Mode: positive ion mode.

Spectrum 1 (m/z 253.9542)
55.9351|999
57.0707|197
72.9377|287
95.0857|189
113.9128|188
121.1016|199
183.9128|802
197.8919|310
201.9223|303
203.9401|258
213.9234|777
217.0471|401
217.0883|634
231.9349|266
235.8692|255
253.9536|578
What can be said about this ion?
Reads as inorganic or metal-containing ion. Confidence 0.65. The spectrum may be mixed. RT = 2.6 min Energy setting: 40.

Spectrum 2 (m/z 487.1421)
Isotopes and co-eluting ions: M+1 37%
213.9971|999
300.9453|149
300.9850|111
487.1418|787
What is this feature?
Best ion formula, uncertain: C19H28NaO13+. This scan alone may not settle the call. Confidence 0.70. RT = 2.8 min Energy setting: 40.

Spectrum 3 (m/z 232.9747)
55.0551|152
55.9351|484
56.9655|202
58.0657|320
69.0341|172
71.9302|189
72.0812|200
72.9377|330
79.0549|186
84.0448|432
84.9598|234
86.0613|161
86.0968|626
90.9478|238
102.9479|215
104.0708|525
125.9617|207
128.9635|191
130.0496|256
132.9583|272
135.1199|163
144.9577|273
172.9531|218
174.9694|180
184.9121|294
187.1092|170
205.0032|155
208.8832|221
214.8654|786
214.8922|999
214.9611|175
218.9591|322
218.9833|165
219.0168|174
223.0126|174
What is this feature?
Not annotated. The spectrum may be mixed. RT = 2.7 min Energy setting: 40.

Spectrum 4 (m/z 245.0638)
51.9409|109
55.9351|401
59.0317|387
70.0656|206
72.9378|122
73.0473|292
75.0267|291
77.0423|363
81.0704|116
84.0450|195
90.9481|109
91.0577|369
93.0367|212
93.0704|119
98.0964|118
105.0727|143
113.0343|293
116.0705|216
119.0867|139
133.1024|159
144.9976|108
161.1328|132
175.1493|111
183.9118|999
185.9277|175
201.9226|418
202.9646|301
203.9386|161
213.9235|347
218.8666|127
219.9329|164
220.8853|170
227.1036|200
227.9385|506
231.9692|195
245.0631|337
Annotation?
Low-mass fragments fit 113.0343 C4H5N2O2+, 93.0704 C7H9+, 84.0450 C4H6NO+, 81.0704 C6H9+, 70.0656 C4H8N+. Commonly read as 84.0450 (glutamate or glutamine fragment), 70.0656 (proline immonium), though other structures fit. The spectrum may be mixed. RT = 2.7 min Energy setting: 40.

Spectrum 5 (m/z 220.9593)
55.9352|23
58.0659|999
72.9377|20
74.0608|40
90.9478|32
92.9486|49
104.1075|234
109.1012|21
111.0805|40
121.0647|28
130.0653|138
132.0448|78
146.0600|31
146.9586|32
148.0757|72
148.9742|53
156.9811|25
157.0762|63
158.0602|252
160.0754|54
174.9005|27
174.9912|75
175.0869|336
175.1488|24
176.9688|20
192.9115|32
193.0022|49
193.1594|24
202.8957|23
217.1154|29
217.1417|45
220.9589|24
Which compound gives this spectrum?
No confident match or formula. The spectrum may be mixed. RT = 2.7 min Energy setting: 40.

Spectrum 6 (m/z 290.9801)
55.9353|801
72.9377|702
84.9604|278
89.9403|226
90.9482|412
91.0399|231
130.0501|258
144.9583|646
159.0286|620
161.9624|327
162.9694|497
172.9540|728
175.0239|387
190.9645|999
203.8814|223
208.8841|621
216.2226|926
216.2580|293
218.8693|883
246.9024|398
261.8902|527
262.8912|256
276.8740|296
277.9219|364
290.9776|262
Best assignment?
Reads as inorganic or metal-containing ion. Confidence 0.65. The spectrum may be mixed. RT = 2.8 min Energy setting: 40.

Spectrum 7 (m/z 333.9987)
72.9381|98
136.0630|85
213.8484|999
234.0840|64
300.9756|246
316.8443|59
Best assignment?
Reads as inorganic or metal-containing ion. Confidence 0.65. RT = 2.8 min Energy setting: 40.

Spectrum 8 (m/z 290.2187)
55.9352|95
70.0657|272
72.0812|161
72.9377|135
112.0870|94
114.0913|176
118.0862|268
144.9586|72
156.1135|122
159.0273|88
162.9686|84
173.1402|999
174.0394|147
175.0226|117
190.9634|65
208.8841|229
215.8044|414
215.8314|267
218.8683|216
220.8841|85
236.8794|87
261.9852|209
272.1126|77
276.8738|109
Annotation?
Low-mass fragments fit 173.1402 C7H17N4O+, 156.1135 C7H14N3O+, 114.0913 C6H12NO+, 112.0870 C5H10N3+, 72.0812 C4H10N+, 70.0657 C4H8N+. Commonly read as 70.0657 (proline immonium), though other structures fit. The spectrum may be mixed. RT = 2.6 min Energy setting: 40.

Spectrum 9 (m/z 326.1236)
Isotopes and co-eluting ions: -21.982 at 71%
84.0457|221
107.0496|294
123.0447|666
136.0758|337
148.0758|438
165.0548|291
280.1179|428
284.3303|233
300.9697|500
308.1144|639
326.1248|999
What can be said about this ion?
Tentatively O=C(O)CCCC(NC(Cc1ccc(O)cc1)C(=O)O)C(=O)O or a related isomer (C15H19NO7, [M+H]+). Likely class: Carboxylic acids and derivatives. Confidence 0.62. RT = 2.7 min Energy setting: 40.
Assigned peaks: m/z 326.1248 precursor; m/z 308.1144 C15H18NO6+; m/z 280.1179 C14H18NO5+; m/z 165.0548 C9H9O3+; m/z 148.0758 C9H10NO+; m/z 136.0758 C8H10NO+; m/z 123.0447 C7H7O2+; m/z 107.0496 C7H7O+
Ranked candidates for C15H19NO7 [M+H]+: O=C(O)CCCC(NC(Cc1ccc(O)cc1)C(=O)O)C(=O)O: 0.46; other: 0.54

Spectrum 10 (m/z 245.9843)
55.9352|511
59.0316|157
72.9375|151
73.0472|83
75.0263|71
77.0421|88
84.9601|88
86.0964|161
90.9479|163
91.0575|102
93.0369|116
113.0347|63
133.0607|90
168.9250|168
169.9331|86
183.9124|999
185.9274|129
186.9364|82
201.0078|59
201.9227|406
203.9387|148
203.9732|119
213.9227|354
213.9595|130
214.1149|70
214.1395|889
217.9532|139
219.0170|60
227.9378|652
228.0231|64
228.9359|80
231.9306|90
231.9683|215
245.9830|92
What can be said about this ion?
Reads as inorganic or metal-containing ion. Confidence 0.80. The spectrum may be mixed. RT = 2.6 min Energy setting: 40.

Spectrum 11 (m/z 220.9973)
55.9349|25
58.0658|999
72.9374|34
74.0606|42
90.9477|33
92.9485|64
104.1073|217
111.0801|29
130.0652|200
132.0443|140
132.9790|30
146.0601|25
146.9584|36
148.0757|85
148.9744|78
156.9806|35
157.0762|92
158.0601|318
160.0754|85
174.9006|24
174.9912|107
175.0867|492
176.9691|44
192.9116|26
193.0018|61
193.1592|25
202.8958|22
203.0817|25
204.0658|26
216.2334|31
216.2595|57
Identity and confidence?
No confident match or formula. The spectrum may be mixed. RT = 2.8 min Energy setting: 40.

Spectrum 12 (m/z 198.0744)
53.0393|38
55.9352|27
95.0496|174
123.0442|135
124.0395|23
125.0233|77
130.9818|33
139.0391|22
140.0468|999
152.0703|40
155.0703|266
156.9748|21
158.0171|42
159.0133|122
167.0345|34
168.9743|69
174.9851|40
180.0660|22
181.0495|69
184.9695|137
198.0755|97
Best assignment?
Low-mass fragments fit 123.0442 C7H7O2+. Tentative formulas, best first: C7H13NNaO4+ 0.11. The spectrum may be mixed. RT = 2.6 min Energy setting: 40.

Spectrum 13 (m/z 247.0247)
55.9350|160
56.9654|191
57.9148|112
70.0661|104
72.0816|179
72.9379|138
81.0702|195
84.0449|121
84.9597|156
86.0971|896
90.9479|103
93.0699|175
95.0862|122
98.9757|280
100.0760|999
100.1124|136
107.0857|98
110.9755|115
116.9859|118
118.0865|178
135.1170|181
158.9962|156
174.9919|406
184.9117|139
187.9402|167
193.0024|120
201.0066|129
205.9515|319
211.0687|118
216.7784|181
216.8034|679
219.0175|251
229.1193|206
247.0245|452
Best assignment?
Low-mass fragments fit 84.0449 C4H6NO+. The spectrum may be mixed. RT = 2.8 min Energy setting: 40.

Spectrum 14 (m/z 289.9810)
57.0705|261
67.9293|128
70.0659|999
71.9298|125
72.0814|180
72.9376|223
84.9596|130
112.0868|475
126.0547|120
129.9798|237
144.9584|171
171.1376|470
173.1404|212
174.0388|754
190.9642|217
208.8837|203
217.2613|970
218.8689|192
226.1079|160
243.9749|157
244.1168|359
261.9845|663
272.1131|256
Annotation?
Low-mass fragments fit 72.0814 C4H10N+, 70.0659 C4H8N+, 57.0705 C4H9+. Commonly read as 70.0659 (proline immonium), though other structures fit. The spectrum may be mixed. RT = 2.8 min Energy setting: 40.

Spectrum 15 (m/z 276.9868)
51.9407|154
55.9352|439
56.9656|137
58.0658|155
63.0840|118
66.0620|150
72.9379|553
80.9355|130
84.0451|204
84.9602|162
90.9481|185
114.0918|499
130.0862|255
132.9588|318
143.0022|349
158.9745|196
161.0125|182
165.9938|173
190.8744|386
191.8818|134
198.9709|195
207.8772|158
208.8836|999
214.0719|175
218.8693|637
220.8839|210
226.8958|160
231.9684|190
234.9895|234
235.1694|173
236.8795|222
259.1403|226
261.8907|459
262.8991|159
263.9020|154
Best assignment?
Reads as inorganic or metal-containing ion. Confidence 0.65. The spectrum may be mixed. RT = 2.6 min Energy setting: 40.

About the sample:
Source: Triticum aestivum
Instrument: Thermo Q Exactive HF-X Orbitrap
Sample metadata: extract: 80% methanol; material: grain; strain: Zhoumai 22; method: positive polarity, C18; sample source: wheat grains; chromatography: Reversed phase; Thermo Hypersil GOLD C18 (100 x 2.1mm, 1.9um)
Title: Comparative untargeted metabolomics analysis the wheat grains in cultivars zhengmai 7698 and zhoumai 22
